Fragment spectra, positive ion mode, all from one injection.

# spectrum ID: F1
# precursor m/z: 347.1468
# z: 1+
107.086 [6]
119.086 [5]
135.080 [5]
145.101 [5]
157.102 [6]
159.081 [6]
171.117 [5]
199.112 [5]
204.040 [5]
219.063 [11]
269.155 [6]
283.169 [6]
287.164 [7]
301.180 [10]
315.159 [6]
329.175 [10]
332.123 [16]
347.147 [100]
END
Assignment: Small ions: 171.117 C13H15+, 119.086 C9H11+, 107.086 C8H11+. Retention time: 535 s.

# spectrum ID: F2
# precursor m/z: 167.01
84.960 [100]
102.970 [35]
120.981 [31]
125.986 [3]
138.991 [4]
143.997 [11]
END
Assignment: Reads as calcium adduct ion (CaC3H8N2O2Na+). Retention time: 538 s.

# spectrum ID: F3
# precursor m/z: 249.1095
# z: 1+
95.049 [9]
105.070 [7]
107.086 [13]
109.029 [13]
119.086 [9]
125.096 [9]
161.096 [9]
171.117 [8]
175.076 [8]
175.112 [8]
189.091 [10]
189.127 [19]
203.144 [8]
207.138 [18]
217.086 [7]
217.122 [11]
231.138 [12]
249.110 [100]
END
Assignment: Small ions: 125.096 C8H13O+, 119.086 C9H11+, 109.029 C6H5O2+, 107.086 C8H11+, 105.070 C8H9+, 95.049 C6H7O+. Retention time: 538 s.

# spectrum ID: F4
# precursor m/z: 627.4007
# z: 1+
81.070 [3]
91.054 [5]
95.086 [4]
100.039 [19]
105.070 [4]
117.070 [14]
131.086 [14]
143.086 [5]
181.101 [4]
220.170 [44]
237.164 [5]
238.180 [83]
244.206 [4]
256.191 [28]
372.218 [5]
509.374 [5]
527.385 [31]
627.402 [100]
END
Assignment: Small ions: 143.086 C11H11+, 131.086 C10H11+, 117.070 C9H9+, 100.039 C4H6NO2+, 91.054 C7H7+. Retention time: 539 s.

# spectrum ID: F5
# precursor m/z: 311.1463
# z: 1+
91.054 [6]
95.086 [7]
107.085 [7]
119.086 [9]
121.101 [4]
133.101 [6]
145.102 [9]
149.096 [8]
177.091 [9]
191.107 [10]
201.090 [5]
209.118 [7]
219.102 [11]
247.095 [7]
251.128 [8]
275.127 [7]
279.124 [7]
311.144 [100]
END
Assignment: Small ions: 149.096 C10H13O+, 121.101 C9H13+, 119.086 C9H11+, 107.085 C8H11+, 95.086 C7H11+, 91.054 C7H7+. Retention time: 539 s.

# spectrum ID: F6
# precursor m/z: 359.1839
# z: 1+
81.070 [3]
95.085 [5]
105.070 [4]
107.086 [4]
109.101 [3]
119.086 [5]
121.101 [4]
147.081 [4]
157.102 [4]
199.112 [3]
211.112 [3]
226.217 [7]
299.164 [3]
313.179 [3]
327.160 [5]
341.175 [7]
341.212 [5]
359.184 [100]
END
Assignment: Small ions: 121.101 C9H13+, 119.086 C9H11+, 109.101 C8H13+, 107.086 C8H11+, 105.070 C8H9+, 95.085 C7H11+, 81.070 C6H9+. Retention time: 540 s.

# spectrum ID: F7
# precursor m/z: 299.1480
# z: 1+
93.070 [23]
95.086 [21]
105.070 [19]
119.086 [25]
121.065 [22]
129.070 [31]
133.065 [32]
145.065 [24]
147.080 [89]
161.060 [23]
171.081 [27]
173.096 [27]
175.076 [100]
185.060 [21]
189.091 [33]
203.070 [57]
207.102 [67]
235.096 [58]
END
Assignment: Small ions: 129.070 C10H9+, 121.065 C8H9O+, 119.086 C9H11+, 105.070 C8H9+, 95.086 C7H11+, 93.070 C7H9+. Retention time: 541 s.

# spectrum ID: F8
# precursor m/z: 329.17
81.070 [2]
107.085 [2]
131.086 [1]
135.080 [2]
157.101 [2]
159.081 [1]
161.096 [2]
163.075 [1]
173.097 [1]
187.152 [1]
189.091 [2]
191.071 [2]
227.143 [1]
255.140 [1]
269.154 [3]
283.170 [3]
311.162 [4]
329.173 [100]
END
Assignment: Small ions: 135.080 C9H11O+, 131.086 C10H11+, 107.085 C8H11+, 81.070 C6H9+. Retention time: 541 s.

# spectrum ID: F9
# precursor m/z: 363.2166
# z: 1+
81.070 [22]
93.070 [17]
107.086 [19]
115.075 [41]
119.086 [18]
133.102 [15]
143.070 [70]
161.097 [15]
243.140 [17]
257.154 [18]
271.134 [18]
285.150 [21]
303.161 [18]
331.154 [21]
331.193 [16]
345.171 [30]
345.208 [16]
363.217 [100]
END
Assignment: Small ions: 143.070 C7H11O3+, 119.086 C9H11+, 115.075 C6H11O2+, 107.086 C8H11+, 93.070 C7H9+, 81.070 C6H9+. Retention time: 541 s.

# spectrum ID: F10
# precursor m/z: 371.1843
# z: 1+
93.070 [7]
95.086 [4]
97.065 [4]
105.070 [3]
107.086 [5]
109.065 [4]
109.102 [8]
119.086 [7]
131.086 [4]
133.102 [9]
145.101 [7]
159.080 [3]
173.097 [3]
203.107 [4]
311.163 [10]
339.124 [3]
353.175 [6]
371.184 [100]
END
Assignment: Small ions: 131.086 C10H11+, 119.086 C9H11+, 109.102 C8H13+, 109.065 C7H9O+, 107.086 C8H11+, 105.070 C8H9+, 97.065 C6H9O+, 95.086 C7H11+, 93.070 C7H9+. Retention time: 547 s.

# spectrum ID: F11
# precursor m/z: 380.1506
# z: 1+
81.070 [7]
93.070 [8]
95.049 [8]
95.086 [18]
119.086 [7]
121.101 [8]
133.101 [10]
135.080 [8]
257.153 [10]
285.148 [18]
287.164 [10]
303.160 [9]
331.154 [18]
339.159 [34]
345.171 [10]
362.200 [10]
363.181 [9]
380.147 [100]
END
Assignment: Small ions: 121.101 C9H13+, 119.086 C9H11+, 95.086 C7H11+, 95.049 C6H7O+, 93.070 C7H9+, 81.070 C6H9+. Retention time: 547 s.

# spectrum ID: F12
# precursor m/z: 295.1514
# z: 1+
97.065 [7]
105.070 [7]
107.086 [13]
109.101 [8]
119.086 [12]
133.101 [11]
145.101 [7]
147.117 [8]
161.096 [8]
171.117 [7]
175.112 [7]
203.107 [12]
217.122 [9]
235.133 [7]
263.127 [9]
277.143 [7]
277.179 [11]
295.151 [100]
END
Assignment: Small ions: 171.117 C13H15+, 119.086 C9H11+, 109.101 C8H13+, 107.086 C8H11+, 105.070 C8H9+, 97.065 C6H9O+. Retention time: 547 s.

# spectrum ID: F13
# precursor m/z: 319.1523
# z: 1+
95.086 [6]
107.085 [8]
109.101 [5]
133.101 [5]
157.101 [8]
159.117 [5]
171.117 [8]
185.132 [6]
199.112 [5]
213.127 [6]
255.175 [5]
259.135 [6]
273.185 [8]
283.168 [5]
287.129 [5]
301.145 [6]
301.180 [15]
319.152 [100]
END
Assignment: Small ions: 109.101 C8H13+, 107.085 C8H11+, 95.086 C7H11+. Retention time: 550 s.

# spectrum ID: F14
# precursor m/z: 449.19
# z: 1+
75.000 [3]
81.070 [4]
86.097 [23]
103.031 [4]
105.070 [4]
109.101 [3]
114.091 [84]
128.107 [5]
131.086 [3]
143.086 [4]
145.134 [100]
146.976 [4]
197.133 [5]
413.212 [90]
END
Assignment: Small ions: 145.134 C7H17N2O+, 114.091 C6H12NO+, 86.097 C5H12N+. Retention time: 552 s.

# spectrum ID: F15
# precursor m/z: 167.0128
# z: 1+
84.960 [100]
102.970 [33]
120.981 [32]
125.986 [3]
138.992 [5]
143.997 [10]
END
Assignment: Likely inorganic or metal-containing ion. Retention time: 554 s.

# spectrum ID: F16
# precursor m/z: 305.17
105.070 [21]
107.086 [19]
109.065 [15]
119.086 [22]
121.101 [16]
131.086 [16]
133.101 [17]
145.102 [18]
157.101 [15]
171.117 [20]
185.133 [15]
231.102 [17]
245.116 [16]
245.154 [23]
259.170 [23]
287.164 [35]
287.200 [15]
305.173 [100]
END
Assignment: Reads as calcium adduct ion (CaC13H31NO2S+). Retention time: 557 s.

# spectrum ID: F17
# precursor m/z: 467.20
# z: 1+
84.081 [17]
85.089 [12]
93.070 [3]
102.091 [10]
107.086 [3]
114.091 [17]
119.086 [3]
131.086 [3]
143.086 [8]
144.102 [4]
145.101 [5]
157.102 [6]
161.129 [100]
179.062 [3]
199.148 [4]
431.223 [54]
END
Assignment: Small ions: 161.129 C7H17N2O2+, 143.086 C11H11+, 114.091 C6H12NO+, 102.091 C5H12NO+, 84.081 C5H10N+. Retention time: 558 s.

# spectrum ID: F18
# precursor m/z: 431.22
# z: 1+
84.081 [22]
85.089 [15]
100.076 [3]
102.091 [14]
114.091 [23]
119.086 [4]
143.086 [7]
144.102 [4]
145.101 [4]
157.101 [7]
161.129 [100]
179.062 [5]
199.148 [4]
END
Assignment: Small ions: 161.129 C7H17N2O2+, 143.086 C11H11+, 114.091 C6H12NO+, 102.091 C5H12NO+, 84.081 C5H10N+. Retention time: 559 s.

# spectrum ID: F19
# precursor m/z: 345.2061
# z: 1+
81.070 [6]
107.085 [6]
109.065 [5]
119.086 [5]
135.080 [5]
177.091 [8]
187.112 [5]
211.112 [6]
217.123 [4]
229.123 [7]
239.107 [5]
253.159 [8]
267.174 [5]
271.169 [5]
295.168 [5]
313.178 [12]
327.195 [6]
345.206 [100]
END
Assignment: Small ions: 119.086 C9H11+, 109.065 C7H9O+, 107.085 C8H11+, 81.070 C6H9+. Retention time: 559 s.

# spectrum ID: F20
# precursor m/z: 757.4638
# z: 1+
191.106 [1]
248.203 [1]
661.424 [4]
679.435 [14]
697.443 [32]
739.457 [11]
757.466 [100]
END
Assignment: No annotation. Retention time: 565 s.

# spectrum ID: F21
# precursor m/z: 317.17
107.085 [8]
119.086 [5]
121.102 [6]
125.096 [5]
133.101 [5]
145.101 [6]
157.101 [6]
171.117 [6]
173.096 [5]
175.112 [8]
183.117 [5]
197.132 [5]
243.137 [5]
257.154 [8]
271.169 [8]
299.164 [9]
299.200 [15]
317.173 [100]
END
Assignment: Small ions: 171.117 C13H15+, 125.096 C8H13O+, 121.102 C9H13+, 119.086 C9H11+, 107.085 C8H11+. Retention time: 566 s.

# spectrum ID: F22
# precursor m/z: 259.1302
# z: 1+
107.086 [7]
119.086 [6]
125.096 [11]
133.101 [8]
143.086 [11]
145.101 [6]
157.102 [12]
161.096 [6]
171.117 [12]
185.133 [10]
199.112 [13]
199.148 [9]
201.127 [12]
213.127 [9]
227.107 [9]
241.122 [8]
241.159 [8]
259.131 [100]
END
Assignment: Small ions: 119.086 C9H11+, 107.086 C8H11+. Retention time: 567 s.

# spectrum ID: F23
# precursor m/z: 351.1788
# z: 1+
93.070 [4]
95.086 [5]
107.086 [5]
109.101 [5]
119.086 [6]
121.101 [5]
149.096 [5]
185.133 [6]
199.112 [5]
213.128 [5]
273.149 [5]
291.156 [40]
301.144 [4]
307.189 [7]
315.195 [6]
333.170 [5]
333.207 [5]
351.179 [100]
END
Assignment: Small ions: 149.096 C10H13O+, 121.101 C9H13+, 119.086 C9H11+, 109.101 C8H13+, 107.086 C8H11+, 95.086 C7H11+, 93.070 C7H9+. Retention time: 569 s.

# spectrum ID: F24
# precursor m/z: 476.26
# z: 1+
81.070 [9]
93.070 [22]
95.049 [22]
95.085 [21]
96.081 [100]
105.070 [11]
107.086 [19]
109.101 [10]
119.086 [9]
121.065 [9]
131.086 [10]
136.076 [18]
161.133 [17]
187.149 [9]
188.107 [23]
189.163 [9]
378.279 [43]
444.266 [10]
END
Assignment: Small ions: 161.133 C12H17+, 136.076 C8H10NO+, 131.086 C10H11+, 121.065 C8H9O+, 119.086 C9H11+, 109.101 C8H13+, 107.086 C8H11+, 105.070 C8H9+, 96.081 C6H10N+, 95.085 C7H11+, 95.049 C6H7O+, 93.070 C7H9+, 81.070 C6H9+. Retention time: 569 s.

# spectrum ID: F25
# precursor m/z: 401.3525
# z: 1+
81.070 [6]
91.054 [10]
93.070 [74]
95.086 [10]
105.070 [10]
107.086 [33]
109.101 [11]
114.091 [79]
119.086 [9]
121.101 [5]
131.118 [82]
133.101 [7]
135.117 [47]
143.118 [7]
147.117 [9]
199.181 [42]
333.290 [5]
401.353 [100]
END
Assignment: Small ions: 147.117 C11H15+, 135.117 C10H15+, 131.118 C6H15N2O+, 121.101 C9H13+, 119.086 C9H11+, 114.091 C6H12NO+, 109.101 C8H13+, 107.086 C8H11+, 105.070 C8H9+, 95.086 C7H11+, 93.070 C7H9+, 91.054 C7H7+, 81.070 C6H9+. Retention time: 570 s.

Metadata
Source given for the study: environmental samples
MS platform: Q Exactive
Study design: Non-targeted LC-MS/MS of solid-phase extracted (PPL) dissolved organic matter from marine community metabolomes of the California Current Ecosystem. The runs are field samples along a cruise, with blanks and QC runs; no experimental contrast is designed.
Run details: material: seawater dissolved organic matter; extract: PPL solid-phase extraction, methanol elution; latitude and longitude as deposited: 34.85 N, 121.53 W; method: C18 reverse phase, positive ESI, Q Exactive
Dataset: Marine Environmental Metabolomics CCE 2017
